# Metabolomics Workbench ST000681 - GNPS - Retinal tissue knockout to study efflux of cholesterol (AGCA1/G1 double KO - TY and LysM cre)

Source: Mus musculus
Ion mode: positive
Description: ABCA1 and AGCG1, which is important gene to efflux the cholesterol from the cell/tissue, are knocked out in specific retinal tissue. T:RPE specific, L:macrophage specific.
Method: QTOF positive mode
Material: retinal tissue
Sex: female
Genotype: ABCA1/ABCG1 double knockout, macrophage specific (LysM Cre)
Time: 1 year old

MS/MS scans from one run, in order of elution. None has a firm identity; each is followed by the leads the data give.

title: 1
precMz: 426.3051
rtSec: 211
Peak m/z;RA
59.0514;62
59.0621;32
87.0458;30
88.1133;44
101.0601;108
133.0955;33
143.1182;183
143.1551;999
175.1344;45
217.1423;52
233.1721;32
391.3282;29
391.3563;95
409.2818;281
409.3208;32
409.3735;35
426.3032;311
Mass differences fit NH3 to 409.2818. Small ions: 143.1551 C8H19N2+. Formula candidates: C21H40N5O4+ (64% of fragment height). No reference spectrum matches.

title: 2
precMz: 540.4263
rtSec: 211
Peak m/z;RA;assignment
133.0650;41;C9H9O+
145.1019;39;C11H13+
149.0921;45;
165.0921;252;C10H13O2+
175.1351;74;
191.1061;449;C12H15O2+
203.1268;49;C10H19O4+
207.1020;115;C12H15O3+
209.1172;93;C12H17O3+
211.0949;107;
235.0960;117;C13H15O4+
253.1061;425;C13H17O5+
271.1211;326;
385.2961;47;C22H41O5+
389.2633;88;
391.3588;99;C26H47O2+
409.2738;141;
409.2931;69;C24H41O5+
409.3585;84;
409.3786;37;
421.3448;64;C30H45O+
426.2595;99;
426.3065;224;
426.3768;50;C29H48NO+
435.4274;38;
453.2462;36;
453.3057;275;
453.3978;93;
470.2495;73;
470.2747;70;
470.3391;751;
470.4366;41;
505.3993;39;
522.4186;75;C31H56NO5+ (loss of H2O)
523.3978;580;C31H55O6+ (loss of NH3)
540.4293;999;C31H58NO6+ precursor
Tentative composition C31H58NO6+.

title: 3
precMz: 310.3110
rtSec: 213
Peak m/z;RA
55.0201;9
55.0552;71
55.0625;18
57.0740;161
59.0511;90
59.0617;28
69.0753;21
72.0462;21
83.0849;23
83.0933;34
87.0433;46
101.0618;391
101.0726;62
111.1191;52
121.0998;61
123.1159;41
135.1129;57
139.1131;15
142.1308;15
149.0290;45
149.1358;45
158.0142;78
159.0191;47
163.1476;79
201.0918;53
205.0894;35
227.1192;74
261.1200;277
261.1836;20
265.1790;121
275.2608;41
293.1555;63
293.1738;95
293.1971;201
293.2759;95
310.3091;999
Tentative composition C20H40NO+. The call may need more than this one scan.

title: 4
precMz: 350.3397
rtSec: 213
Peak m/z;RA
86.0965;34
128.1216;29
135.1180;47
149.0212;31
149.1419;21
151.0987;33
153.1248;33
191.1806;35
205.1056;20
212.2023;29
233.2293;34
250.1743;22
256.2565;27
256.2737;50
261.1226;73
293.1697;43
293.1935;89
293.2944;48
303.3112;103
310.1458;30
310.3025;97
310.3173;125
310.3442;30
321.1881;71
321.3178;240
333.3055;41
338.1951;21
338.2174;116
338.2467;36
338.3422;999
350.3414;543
Formula candidates: C23H44NO+ (42% of fragment height). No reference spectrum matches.

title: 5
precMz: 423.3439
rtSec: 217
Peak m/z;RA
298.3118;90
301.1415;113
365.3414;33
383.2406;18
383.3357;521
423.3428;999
Composition C24H48NaO4+; not identified further. This ion alone may not settle the call.

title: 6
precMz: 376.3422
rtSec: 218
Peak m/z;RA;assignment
57.0728;62;
71.0878;40;
85.1031;21;
95.0874;27;
123.1166;35;
133.0704;20;
137.1315;22;
249.2540;37;
267.2684;251;C18H35O+
270.2773;23;
285.2747;54;
341.2276;29;
341.3039;999;C21H41O3+ (loss of H2O + NH3)
352.1932;20;
352.2305;60;
352.2758;25;
352.3535;32;
359.2070;85;
359.3142;621;C21H43O4+ (loss of NH3)
359.3719;85;
376.3376;118;
Likely formula C21H42O4 ([M+NH4]+, ion C21H46NO4+). This scan alone may not settle the call.

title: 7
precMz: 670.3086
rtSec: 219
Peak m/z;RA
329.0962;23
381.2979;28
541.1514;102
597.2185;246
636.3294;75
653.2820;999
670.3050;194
Mass differences fit NH3 to 653.2820. Formula candidates: C41H50BrFNO+ (91% of fragment height); C36H46ClFN3O6+ (91% of fragment height). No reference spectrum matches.

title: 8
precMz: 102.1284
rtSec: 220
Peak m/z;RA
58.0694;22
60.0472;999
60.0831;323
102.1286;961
Tentative composition C6H16N+.

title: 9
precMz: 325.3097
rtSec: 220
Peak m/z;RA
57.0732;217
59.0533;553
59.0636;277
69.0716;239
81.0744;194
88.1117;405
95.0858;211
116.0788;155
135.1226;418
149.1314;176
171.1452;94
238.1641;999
Small ions: 95.0858 C7H11+, 88.1117 C5H14N+. No formula scored well. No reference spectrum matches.

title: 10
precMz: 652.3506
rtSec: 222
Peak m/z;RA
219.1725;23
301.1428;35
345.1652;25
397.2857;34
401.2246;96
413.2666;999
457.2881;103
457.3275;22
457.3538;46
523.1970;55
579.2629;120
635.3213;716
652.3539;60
No formula scored well. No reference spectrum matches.

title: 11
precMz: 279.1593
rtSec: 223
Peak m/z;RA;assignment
121.0293;78;C7H5O2+
149.0236;999;C8H5O3+
205.0865;168;C12H13O3+ (loss of C4H10O)
279.1595;109;C16H23O4+ precursor
[M+H]+ of C16H22O4; a weak lead is Dibutyl phthalate, CCCCOC(=O)c1ccccc1C(=O)OCCCC or something close to it. Class: Benzene and substituted derivatives.
Chance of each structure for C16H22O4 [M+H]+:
- Dibutyl phthalate, CCCCOC(=O)c1ccccc1C(=O)OCCCC: 39%
- Octyl hydrogen phthalate, CCCCCCCCOC(=O)c1ccccc1C(=O)O: 10%
- Butyl isobutyl phthalate, CCCCOC(=O)c1ccccc1C(=O)OCC(C)C: 9%
- Diisobutyl phthalate, CC(C)COC(=O)c1ccccc1C(=O)OCC(C)C: 5%
- something else: 37%

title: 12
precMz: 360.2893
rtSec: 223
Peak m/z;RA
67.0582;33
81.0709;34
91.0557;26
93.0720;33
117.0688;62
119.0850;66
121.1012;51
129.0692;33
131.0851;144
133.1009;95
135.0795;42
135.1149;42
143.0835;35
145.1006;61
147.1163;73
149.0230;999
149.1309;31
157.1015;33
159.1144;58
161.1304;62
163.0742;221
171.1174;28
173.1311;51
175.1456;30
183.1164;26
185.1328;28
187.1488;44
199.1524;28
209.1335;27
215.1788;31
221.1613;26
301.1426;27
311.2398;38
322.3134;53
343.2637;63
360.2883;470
Composition C23H38NO2+; not identified further. This scan alone may not settle the call. Much of the strong signal is not assigned to this ion.

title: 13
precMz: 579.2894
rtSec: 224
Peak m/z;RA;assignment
191.1062;23;
253.1119;23;
271.1210;29;
301.1413;999;C16H22NaO4+
360.2982;61;
425.3128;61;
429.2410;101;
442.3432;46;
524.4037;52;
541.3715;27;
541.4370;127;
579.2888;196;C32H44NaO8+ precursor
Tentative composition C32H44NaO8+. Class: Benzene and substituted derivatives. This ion alone may not settle the call.

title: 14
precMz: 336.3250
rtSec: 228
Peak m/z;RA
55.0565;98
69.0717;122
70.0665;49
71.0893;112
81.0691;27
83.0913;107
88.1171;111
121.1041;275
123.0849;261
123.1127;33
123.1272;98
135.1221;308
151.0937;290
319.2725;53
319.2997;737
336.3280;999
Tentative composition C22H42NO+.

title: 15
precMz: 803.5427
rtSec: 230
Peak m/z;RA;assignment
413.2665;999;C24H38NaO4+
475.3019;25;
492.4023;35;
782.4332;439;
782.5649;40;
803.5410;324;C48H76NaO8+ precursor
Tentative composition C48H76NaO8+. Class: Steroids and steroid derivatives.

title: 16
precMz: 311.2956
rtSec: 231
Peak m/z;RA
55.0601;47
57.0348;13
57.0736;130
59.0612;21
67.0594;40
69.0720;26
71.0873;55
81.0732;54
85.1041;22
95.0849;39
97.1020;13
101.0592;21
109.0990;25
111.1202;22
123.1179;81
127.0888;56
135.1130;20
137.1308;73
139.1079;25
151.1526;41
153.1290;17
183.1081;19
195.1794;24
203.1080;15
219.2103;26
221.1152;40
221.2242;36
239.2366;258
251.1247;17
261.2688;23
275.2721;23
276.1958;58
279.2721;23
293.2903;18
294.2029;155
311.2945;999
Composition C20H39O2+; not identified further. This scan alone may not settle the call.
